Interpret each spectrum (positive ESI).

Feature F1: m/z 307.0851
65.0389  5 C5H5+
68.0498  2 C4H6N+
93.0334  6 C6H5O+
95.0602  2 C5H7N2+
96.0680  1
108.0442  3 C6H6NO+
120.0443  10 C7H6NO+ (*c1ccc(NC=O)cc1)
122.0711  3 C6H8N3+ (*Nc1nc(C)cc(C)n1)
123.0791  13 C6H9N3+•
124.0869  38 C6H10N3+ (*Nc1nc(C)cc(C)n1)
125.0907  1
136.0392  13 C7H6NO2+
138.0548  4 C7H8NO2+
148.0503  8 C7H6N3O+
184.0062  25 C7H6NO3S+ (*S(=O)(=O)c1ccc(NC=O)cc1)
186.0328  2
204.0437  45 C6H10N3O3S+
205.0476  2
213.1132  1
241.1082  16 C13H13N4O+
242.1119  1
307.0852  100 C13H15N4O3S+ precursor
ID: Likely Cc1cc(C)nc(NS(=O)(=O)c2ccc(NC=O)cc2)n1 (C13H14N4O3S, [M+H]+). Elutes at 141 s.
Ranked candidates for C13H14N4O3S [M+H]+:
- Cc1cc(C)nc(NS(=O)(=O)c2ccc(NC=O)cc2)n1 73%
- something else 27%

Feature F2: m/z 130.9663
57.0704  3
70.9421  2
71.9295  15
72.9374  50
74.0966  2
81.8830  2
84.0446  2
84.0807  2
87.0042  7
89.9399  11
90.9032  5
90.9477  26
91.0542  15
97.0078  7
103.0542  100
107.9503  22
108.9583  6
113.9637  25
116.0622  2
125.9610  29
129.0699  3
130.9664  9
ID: Reads as inorganic or metal-containing ion. Elutes at 151 s.

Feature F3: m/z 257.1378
53.9163  1
57.0339  5 C3H5O+
105.0699  20 C8H9+
121.0650  3
133.0647  56 C9H9O+
134.0682  3
137.0596  100 C8H9O2+
138.0630  5
140.0678  2
153.0555  2
163.0753  6 C10H11O2+
165.0911  30 C10H13O2+
166.0954  2
175.0753  2
181.0849  1
183.1010  5 C10H15O3+
234.2724  1
239.1265  2
257.1358  5 C13H21O5+ precursor
ID: [M+H]+ of C13H20O5; best candidate, uncertain: 2-[4-(3-Hydroxypropyl)-2-methoxyphenoxy]-1,3-propanediol, COc1cc(CCCO)ccc1OC(CO)CO. Elutes at 134 s.
Ranked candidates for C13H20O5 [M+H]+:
- 2-[4-(3-Hydroxypropyl)-2-methoxyphenoxy]-1,3-propanediol, COc1cc(CCCO)ccc1OC(CO)CO 65%
- something else 35%

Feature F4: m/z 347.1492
87.0793  7
123.0439  12 C7H7O2+
139.0389  8 C7H7O3+
151.0390  10 C8H7O3+
153.0548  8 C8H9O3+
185.0812  12 C9H13O4+
211.0746  100 C14H11O2+
225.0914  9 C15H13O2+
253.0857  10 C16H13O3+
297.0741  7
316.7745  7
ID: Ion C19H23O6+, likely [M+H]+ of C19H22O6; structure open. Elutes at 138 s.
Ranked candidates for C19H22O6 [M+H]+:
- Oc1ccc2cc1-c1cc(ccc1O)CC(O)C(O)CC(O)C(O)C2 48%
- Oc1ccc2cc1-c1cc(ccc1O)CC(O)C(O)C(O)CC(O)C2 8%
- something else 44%

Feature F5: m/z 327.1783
93.8741  4
125.0962  6 C8H13O+
167.1393  5
327.1775  100 C16H24N4NaO2+ precursor
ID: Ion formula probably C16H24N4NaO2+. Elutes at 151 s.
Ranked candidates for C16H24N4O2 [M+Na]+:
- Tracazolate, CCCCNc1c(C(=O)OCC)c(C)nc2c1cnn2CC 36%
- something else 64%

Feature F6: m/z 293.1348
55.0547  5 C4H7+
107.0666  3
139.0391  8 C7H7O3+
146.8205  3
231.1010  4
250.0792  4
259.0826  6
273.0656  4
275.1245  14 C14H20NaO4+
293.1358  100 C14H22NaO5+ precursor
ID: Ion formula probably C14H22NaO5+. A better scan would help confirm this. Elutes at 145 s.

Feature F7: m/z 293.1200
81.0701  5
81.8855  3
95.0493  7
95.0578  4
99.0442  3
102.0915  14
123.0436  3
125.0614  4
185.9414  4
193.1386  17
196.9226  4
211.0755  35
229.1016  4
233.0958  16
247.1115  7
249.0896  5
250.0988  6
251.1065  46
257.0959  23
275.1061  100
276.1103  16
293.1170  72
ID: Fragments with one fitting formula: 95.0493 C6H7O+, 81.0701 C6H9+. Elutes at 138 s.

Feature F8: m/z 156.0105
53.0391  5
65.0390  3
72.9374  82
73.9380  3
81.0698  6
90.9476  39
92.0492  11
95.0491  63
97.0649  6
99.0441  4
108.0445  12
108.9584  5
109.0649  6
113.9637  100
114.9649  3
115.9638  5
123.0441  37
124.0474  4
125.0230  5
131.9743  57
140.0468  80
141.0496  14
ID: Reads as iron adduct ion (FeC5H10NO+). Elutes at 143 s.

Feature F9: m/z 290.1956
75.8742  6
89.1155  4
90.1025  5
123.0439  75 C7H7O2+
123.9241  6
131.0489  6 C9H7O+
139.0390  100 C7H7O3+
147.0439  27 C9H7O2+
165.0544  22
186.1826  5
207.0641  9
ID: Ion formula C14H28NO5+; adduct and structure open. A better scan would help confirm this. Elutes at 139 s.

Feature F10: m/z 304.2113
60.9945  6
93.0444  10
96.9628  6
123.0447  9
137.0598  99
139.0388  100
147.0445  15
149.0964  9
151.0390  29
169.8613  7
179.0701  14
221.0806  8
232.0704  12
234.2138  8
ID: Fragments with one fitting formula: 93.0444 C5H5N2+. Elutes at 150 s.

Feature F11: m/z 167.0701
79.0541  8 C6H7+
81.0700  8 C6H9+
84.9597  32
91.0541  2 C7H7+
93.0698  9 C7H9+
95.0855  4 C7H11+
97.0646  4 C6H9O+
102.9701  8
107.0492  8 C7H7O+
107.0853  12
109.0647  7 C7H9O+
121.0647  9 C8H9O+
121.1009  9
123.0438  7 C7H7O2+
125.0595  6 C7H9O2+
131.0852  2
139.0753  4 C8H11O2+
140.0338  4
149.0597  6 C9H9O2+
149.0959  7
157.0498  5
167.0702  100 C9H11O3+ precursor
ID: Ion formula C9H11O3+; adduct and structure open. May be an in-source fragment. Elutes at 153 s.

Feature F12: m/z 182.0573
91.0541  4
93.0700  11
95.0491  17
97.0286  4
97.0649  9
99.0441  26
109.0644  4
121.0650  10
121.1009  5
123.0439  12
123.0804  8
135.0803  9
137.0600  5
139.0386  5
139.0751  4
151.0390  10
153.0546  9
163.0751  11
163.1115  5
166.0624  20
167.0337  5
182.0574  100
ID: Fragments with one fitting formula: 153.0546 C8H9O3+, 139.0386 C7H7O3+, 137.0600 C8H9O2+, 123.0439 C7H7O2+, 121.0650 C8H9O+, 109.0644 C7H9O+, 99.0441 C5H7O2+, 97.0286 C5H5O2+, 91.0541 C7H7+. Tentative formulas, best first: C5H13NO4P+ (score 0.22, explains 64%). Elutes at 132 s.

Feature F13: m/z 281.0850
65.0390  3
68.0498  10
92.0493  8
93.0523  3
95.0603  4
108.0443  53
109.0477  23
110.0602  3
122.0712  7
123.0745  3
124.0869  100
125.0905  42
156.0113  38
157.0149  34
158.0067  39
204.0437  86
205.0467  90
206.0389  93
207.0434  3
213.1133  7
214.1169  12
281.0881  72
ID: Fragments with one fitting formula: 124.0869 C6H10N3+, 122.0712 C6H8N3+, 68.0498 C4H6N+. Elutes at 141 s.

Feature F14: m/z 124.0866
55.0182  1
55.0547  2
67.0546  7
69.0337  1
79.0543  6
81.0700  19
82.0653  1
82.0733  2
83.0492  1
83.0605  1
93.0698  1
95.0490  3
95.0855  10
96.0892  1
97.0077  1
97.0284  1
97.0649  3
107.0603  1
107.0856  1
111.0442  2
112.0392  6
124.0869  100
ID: Ion C6H10N3+, likely [M+H]+ of C6H9N3; structure open. Elutes at 140 s.

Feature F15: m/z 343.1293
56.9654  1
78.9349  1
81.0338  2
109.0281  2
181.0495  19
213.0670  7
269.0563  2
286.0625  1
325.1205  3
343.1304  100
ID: Tentative formulas, best first: C16H24O6P+ (score 0.75, explains 79%); C13H24N2NaO5S+ (score 0.10, explains 68%). If right, neutral C16H23O6P, [M+H]+. Assuming C16H24O6P+: assigned ions: 325.1205 C16H22O5P+, 269.0563 C12H14O5P+, 213.0670 C10H14O3P+, 109.0281 C6H5O2+, 81.0338 C5H5O+. Elutes at 148 s.

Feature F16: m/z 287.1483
67.0265  1
67.9814  1
79.9794  1
83.9846  1
101.9979  1
103.0539  3
107.0491  32 C7H7O+
107.0853  2
135.0806  15 C9H11O+
137.0605  5 C8H9O2+
149.0607  2
163.0753  51
164.0794  2
167.0702  100 C9H11O3+
168.0733  3
195.1014  36 C11H15O3+
210.2239  2
211.0959  6 C11H15O4+
213.1122  24 C11H17O4+
255.3058  1
ID: [M+H]+ of C14H22O6; best candidate, uncertain: COc1cc(CCCO)cc(OC)c1OC(CO)CO. Elutes at 150 s.
Ranked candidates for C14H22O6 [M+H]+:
- COc1cc(CCCO)cc(OC)c1OC(CO)CO 67%
- something else 33%

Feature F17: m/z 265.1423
59.9801  5
83.0493  7 C5H7O+
93.0700  7 C7H9+
95.0848  5 C7H11+
99.0441  8 C5H7O2+
110.0334  6
123.0805  10 C8H11O+
177.9010  6
187.1116  7 C13H15O+
205.0873  7
205.1222  25 C13H17O2+
207.1019  9 C12H15O3+
265.1430  100 C15H21O4+ precursor
ID: Ion formula probably C15H21O4+. Elutes at 137 s.

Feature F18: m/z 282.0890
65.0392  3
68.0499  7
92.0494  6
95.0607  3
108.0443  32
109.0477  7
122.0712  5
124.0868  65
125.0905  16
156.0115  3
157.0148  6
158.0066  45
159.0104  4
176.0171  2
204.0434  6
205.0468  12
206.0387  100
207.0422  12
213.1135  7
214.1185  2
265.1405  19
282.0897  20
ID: Fragments with one fitting formula: 124.0868 C6H10N3+, 108.0443 C6H6NO+, 92.0494 C6H6N+, 68.0499 C4H6N+. Elutes at 145 s.

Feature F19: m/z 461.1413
77.9295  2
82.9130  2
112.0605  2
146.0089  2
176.1852  2
177.8583  2
203.0318  14 C9H8NaO4+
205.0473  51 C9H10NaO4+
234.0491  16 C10H11NaO5+•
264.0594  3
265.0664  3
266.0761  9 C11H15NaO6+•
272.2613  2
314.7888  2
431.1313  17 C20H24NaO9+
461.1411  100 C21H26NaO10+ precursor
ID: Ion C21H26NaO10+, likely [M+Na]+ of C21H26O10; structure open. Elutes at 148 s.
Ranked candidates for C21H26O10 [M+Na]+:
- COc1cc(C(O)C(CO)Oc2c(OC)cc(C(=O)C(O)CO)cc2OC)ccc1O (in silico) 16%
- something else 84%

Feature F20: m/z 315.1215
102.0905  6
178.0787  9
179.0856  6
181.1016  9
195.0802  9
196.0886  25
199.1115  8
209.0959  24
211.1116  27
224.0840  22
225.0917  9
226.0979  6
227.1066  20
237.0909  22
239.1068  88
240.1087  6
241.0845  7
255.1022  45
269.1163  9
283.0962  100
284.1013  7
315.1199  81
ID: Mass differences fit CH4O to 283.0962. Tentative formulas, best first: C18H19O5+ (score 0.76, explains 79%). If right, neutral C18H18O5, [M+H]+. Assuming C18H19O5+: main product ions: 283.0962 C17H15O4+, 269.1163 C17H17O3+, 255.1022 C16H15O3+, 239.1068 C16H15O2+, 237.0909 C16H13O2+, 227.1066 C15H15O2+, 225.0917 C15H13O2+, 211.1116 C15H15O+, 209.0959 C15H13O+, 199.1115 C14H15O+, 195.0802 C14H11O+, 181.1016 C14H13+, 179.0856 C14H11+. Elutes at 143 s.

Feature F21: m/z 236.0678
141.1228  2
147.0439  3
156.0347  2
159.1800  2
175.0391  16 C11H6NNa+•
176.0826  3
189.9361  3
191.0702  3
193.0490  4
203.0341  6
204.0778  11
205.0502  4
207.0648  5
217.1224  3
221.0443  100 C12H8NNaO2+•
222.0489  3
236.0679  59 C13H11NNaO2+ precursor
ID: Ion formula probably C13H11NNaO2+. Another ion of the same compound would help confirm this. Elutes at 132 s.

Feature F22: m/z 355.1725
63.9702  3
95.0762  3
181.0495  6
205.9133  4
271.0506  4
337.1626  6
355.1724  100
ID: Ion formula probably C16H28NaO7+. Elutes at 150 s.

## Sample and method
Sample origin: Homo sapiens
Mass spectrometer: Q Exactive
Study design: Human stool metabolomics from healthy adults sampled at baseline and during sleep restriction or sleep loss. Samples were collected at two visits, with repeated injections of each sample. Blanks, wash runs and a standard mix serve as controls.
This injection: time: visit 1; treatment: sleep restriction/sleep loss; extract: ethanol-water (9:1); method: C18 reverse phase, positive mode, Q Exactive; material: stool
Title: ONR Primary - Stool
